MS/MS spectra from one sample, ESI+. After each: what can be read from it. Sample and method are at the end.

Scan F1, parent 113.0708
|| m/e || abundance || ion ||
|| 55.0547 || 4 || C4H7+ loss of CH2N2O ||
|| 56.0500 || 2 ||  ||
|| 58.0656 || 3 || C3H8N+ loss of C2HNO ||
|| 59.0610 || 2 || C2H7N2+ loss of C3H2O ||
|| 60.0450 || 3 || C2H6NO+ loss of C3H3N ||
|| 62.9669 || 1 ||  ||
|| 68.0497 || 1 ||  ||
|| 69.0451 || 46 || C3H5N2+ loss of C2H4O ||
|| 70.0654 || 2 || C4H8N+ loss of HNCO ||
|| 71.0496 || 3 ||  ||
|| 72.0812 || 11 ||  ||
|| 72.9374 || 12 ||  ||
|| 73.0651 || 1 ||  ||
|| 83.0606 || 28 || C4H7N2+ loss of CH2O ||
|| 90.9478 || 7 ||  ||
|| 96.0805 || 3 ||  ||
|| 108.9584 || 2 ||  ||
|| 113.0710 || 100 || C5H9N2O+ (precursor) ||
-> Ion C5H9N2O+, likely [M+H]+ of C5H8N2O; structure open. Elutes at 13.8 min.

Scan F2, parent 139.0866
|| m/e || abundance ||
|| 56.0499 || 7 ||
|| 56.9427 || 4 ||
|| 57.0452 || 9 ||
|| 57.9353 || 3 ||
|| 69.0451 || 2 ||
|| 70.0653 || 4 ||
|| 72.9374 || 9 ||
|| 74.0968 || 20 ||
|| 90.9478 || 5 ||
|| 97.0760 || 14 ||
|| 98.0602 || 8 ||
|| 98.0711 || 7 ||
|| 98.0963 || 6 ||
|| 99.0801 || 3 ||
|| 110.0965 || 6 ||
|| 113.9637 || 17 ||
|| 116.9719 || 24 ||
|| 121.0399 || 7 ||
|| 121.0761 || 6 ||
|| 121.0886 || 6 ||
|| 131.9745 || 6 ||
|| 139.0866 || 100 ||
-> Ion formula probably C7H11N2O+. Elutes at 13.8 min.

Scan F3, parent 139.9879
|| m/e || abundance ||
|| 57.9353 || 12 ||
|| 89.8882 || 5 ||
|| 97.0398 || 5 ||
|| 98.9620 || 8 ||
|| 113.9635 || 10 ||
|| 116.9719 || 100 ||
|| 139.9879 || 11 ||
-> Likely inorganic or metal-containing ion. Elutes at 11.9 min.

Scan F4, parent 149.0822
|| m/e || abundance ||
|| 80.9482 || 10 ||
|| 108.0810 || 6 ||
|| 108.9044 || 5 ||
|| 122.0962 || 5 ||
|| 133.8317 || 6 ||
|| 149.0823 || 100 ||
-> Ion formula probably C7H9N4+. Elutes at 13.8 min.

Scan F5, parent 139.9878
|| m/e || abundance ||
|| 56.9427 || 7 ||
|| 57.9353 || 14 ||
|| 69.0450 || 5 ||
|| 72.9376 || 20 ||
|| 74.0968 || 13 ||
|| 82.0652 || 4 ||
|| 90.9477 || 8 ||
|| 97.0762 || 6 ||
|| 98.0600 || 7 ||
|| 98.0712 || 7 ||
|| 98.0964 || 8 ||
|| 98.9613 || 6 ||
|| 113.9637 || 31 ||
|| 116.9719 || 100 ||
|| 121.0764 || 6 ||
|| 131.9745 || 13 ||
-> Likely inorganic or metal-containing ion. Elutes at 13.8 min.

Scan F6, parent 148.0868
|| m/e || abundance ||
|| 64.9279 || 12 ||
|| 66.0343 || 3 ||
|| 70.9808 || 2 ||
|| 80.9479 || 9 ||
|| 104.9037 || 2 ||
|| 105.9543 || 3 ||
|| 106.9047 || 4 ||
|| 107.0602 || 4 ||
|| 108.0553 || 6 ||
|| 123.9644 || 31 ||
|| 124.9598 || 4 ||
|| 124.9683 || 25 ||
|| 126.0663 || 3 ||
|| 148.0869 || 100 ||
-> Ion formula probably C8H10N3+. Elutes at 13.8 min.

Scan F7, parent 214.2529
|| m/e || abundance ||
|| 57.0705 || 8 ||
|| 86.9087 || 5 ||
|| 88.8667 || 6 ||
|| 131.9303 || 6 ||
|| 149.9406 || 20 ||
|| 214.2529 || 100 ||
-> Composition C14H32N+; not identified further. Elutes at 10.4 min.

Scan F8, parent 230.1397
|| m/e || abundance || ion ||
|| 148.0871 || 31 || C8H10N3+ loss of C4H6N2 ||
|| 155.0260 || 6 ||  ||
|| 215.2636 || 6 ||  ||
|| 230.1402 || 100 || C12H16N5+ (precursor) ||
-> Ion C12H16N5+, likely [M+H]+ of C12H15N5; structure open. Elutes at 13.8 min.

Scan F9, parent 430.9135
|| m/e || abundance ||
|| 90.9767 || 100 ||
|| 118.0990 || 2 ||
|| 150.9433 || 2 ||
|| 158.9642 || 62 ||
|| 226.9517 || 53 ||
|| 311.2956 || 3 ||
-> Reads as salt cluster ion (C6H6O12Na7+). Elutes at 13.8 min.

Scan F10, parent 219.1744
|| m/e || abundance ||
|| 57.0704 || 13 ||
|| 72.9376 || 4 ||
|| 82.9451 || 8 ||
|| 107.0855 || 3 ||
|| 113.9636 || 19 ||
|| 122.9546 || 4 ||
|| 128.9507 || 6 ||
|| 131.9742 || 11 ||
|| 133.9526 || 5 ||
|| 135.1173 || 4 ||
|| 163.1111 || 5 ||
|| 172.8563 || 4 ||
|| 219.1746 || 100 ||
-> Ion C15H23O+, likely [M+H]+ of C15H22O; structure open. Elutes at 10.6 min.

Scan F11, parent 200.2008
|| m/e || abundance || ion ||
|| 57.0704 || 5 || C4H9+ ||
|| 64.9778 || 11 ||  ||
|| 71.0860 || 4 || C5H11+ ||
|| 88.0756 || 11 || C4H10NO+ ||
|| 102.0913 || 8 || C5H12NO+ loss of C7H14 ||
|| 116.1074 || 4 || C6H14NO+ loss of C6H12 ||
|| 200.2010 || 100 || C12H26NO+ (precursor) ||
-> Composition C12H26NO+; not identified further. Elutes at 10.5 min.

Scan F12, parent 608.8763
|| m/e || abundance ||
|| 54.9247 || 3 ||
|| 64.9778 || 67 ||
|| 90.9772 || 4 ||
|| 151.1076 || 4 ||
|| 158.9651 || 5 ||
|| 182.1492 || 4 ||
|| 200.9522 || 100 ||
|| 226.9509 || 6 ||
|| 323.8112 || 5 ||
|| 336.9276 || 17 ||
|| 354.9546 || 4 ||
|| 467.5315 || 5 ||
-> Likely inorganic or metal-containing ion. Elutes at 13.8 min.

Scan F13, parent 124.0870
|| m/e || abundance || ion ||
|| 83.0605 || 6 || C4H7N2+ loss of C2H3N ||
|| 107.0604 || 1 || C6H7N2+ loss of NH3 ||
|| 124.0870 || 100 || C6H10N3+ (precursor) ||
-> Composition C6H10N3+; not identified further. This scan alone may not settle the call. Elutes at 13.5 min.

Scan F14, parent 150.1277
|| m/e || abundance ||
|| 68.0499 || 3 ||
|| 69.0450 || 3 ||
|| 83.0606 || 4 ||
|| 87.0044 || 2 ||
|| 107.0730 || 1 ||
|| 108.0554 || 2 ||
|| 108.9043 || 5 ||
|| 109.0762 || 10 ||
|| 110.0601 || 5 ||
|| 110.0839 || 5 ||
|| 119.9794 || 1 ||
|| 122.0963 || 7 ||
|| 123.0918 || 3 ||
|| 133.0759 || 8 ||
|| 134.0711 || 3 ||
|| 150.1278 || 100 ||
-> Composition C10H16N+; not identified further. Elutes at 13.8 min.

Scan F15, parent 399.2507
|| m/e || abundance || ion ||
|| 55.0548 || 27 || C4H7+ ||
|| 57.0704 || 77 || C4H9+ ||
|| 59.0497 || 7 || C3H7O+ ||
|| 59.0525 || 3 ||  ||
|| 83.0856 || 32 || C6H11+ ||
|| 98.9840 || 9 || H4O4P+ ||
|| 101.0962 || 53 || C6H13O+ ||
|| 123.0417 || 7 ||  ||
|| 143.0103 || 13 || C2H8O5P+ ||
|| 199.0730 || 100 || C6H16O5P+ ||
|| 200.0763 || 6 ||  ||
|| 264.9024 || 4 ||  ||
|| 296.2953 || 13 ||  ||
|| 299.1620 || 31 || C12H28O6P+ ||
|| 311.2942 || 5 ||  ||
|| 376.0832 || 4 ||  ||
|| 399.2506 || 7 || C18H40O7P+ (precursor) ||
-> [M+H]+ of C18H39O7P; best candidate, uncertain: Tri(butoxyethyl)phosphate, CCCCOCCOP(=O)(OCCOCCCC)OCCOCCCC. Likely class: Organic phosphoric acids and derivatives. Elutes at 10.6 min.
Ranked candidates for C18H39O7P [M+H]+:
  Tri(butoxyethyl)phosphate, CCCCOCCOP(=O)(OCCOCCCC)OCCOCCCC: 0.62
  not listed: 0.38

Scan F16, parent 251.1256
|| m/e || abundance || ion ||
|| 50.0768 || 5 ||  ||
|| 61.8977 || 6 ||  ||
|| 69.0701 || 7 || C5H9+ ||
|| 92.0223 || 6 ||  ||
|| 123.0422 || 6 || C5H8NaO2+ ||
|| 164.9525 || 7 ||  ||
|| 193.0838 || 77 || C9H14NaO3+ loss of C3H6O ||
|| 210.8738 || 7 ||  ||
|| 251.1253 || 100 || C12H20NaO4+ (precursor) ||
-> Ion formula probably C12H20NaO4+. Elutes at 10.5 min.

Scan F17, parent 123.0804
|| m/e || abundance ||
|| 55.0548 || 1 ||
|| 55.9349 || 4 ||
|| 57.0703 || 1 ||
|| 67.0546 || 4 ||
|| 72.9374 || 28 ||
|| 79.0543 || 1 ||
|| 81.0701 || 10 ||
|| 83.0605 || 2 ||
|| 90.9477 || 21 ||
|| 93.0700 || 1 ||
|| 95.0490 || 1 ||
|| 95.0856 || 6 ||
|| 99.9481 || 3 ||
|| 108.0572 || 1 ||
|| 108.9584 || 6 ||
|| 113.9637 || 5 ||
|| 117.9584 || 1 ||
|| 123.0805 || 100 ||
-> Ion C8H11O+, likely [M+H]+ of C8H10O; structure open. Elutes at 10.6 min.

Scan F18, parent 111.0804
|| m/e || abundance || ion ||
|| 55.0548 || 14 || C4H7+ loss of C3H4O ||
|| 69.0340 || 5 || C4H5O+ loss of C3H6 ||
|| 69.0451 || 8 ||  ||
|| 70.0404 || 13 ||  ||
|| 81.0702 || 5 || C6H9+ loss of CH2O ||
|| 83.0605 || 6 ||  ||
|| 83.0860 || 10 || C6H11+ loss of CO ||
|| 84.0561 || 6 ||  ||
|| 91.0541 || 8 ||  ||
|| 93.0700 || 21 || C7H9+ loss of H2O ||
|| 111.0806 || 100 || C7H11O+ (precursor) ||
-> Composition C7H11O+; not identified further. Elutes at 10.8 min.
Ranked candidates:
  Cyclohexanecarboxylic acid, O=C(O)C1CCCCC1 as [M+H-H2O]+: 0.25
  1-Cyclohexene-1-carboxaldehyde, O=CC1=CCCCC1 as [M+H]+: 0.06
  2-methylcyclopent-2-ene-1-carbaldehyde, CC1=CCCC1C=O as [M+H]+: 0.05
  not listed: 0.64

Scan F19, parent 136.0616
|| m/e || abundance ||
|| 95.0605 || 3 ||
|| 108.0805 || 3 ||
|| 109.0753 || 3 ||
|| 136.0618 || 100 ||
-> Ion formula probably C5H6N5+. Elutes at 13.7 min.

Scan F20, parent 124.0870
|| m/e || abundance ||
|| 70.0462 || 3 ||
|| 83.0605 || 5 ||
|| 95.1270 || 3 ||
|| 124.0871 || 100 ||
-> Composition C6H10N3+; not identified further. Elutes at 12.0 min.

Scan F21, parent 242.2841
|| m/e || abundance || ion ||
|| 57.0704 || 14 || C4H9+ ||
|| 71.0859 || 14 || C5H11+ ||
|| 90.8817 || 4 ||  ||
|| 100.1289 || 5 ||  ||
|| 118.8408 || 5 ||  ||
|| 130.1594 || 9 || C8H20N+ ||
|| 137.1152 || 4 ||  ||
|| 163.9326 || 4 ||  ||
|| 184.8889 || 8 ||  ||
|| 242.2842 || 100 || C16H36N+ (precursor) ||
-> Composition C16H36N+; not identified further. Likely class: Organonitrogen compounds. This scan alone may not settle the call. Elutes at 13.8 min.

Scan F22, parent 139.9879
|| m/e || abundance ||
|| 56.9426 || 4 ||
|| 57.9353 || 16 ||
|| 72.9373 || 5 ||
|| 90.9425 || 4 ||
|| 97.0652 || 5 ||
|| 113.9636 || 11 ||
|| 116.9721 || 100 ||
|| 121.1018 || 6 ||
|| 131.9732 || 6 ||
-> Likely inorganic or metal-containing ion. Elutes at 11.4 min.

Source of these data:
Mass spectrometer: Q Exactive
Method: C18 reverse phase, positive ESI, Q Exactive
Run type: blank
Data set: SD Zoo - Rhino fecal samples 2019
Repository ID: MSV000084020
